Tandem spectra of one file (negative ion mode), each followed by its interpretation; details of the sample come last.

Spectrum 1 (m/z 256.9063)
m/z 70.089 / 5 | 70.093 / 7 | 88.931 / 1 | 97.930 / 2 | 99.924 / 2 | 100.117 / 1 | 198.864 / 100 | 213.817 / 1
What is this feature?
Reads as inorganic or metal-containing ion. A better scan would help confirm this. (p = 0.78). It comes off at 18.2 min. Energy setting: 21.5.

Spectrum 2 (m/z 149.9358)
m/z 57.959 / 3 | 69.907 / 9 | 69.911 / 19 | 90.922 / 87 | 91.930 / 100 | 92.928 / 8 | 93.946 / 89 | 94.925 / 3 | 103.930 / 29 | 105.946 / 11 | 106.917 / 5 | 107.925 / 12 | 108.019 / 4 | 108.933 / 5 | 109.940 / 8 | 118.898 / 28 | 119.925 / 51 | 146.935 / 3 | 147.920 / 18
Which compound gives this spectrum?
Reads as inorganic or metal-containing ion. (p = 0.80). It comes off at 18.2 min. Energy setting: 21.5.

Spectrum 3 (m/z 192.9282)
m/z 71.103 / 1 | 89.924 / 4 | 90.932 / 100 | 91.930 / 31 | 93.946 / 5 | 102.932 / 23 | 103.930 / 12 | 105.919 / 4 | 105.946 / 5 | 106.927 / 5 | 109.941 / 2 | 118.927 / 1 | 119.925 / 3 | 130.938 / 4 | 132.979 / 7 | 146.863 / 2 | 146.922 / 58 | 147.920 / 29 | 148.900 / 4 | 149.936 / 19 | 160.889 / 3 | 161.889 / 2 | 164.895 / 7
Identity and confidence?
Reads as inorganic or metal-containing ion. (p = 0.80). It comes off at 18.2 min. Energy setting: 21.5.

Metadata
Sample origin: Solanum lycopersicum
Mass spectrometer: Thermo Q Exactive Plus Orbitrap
Study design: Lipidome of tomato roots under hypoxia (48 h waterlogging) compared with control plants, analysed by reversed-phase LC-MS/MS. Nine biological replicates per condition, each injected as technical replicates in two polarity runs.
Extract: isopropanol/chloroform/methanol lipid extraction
Material: roots
Method: C30 reversed phase, negative mode
Strain: Moneymaker
Treatment: hypoxia (48 h waterlogging)
Project: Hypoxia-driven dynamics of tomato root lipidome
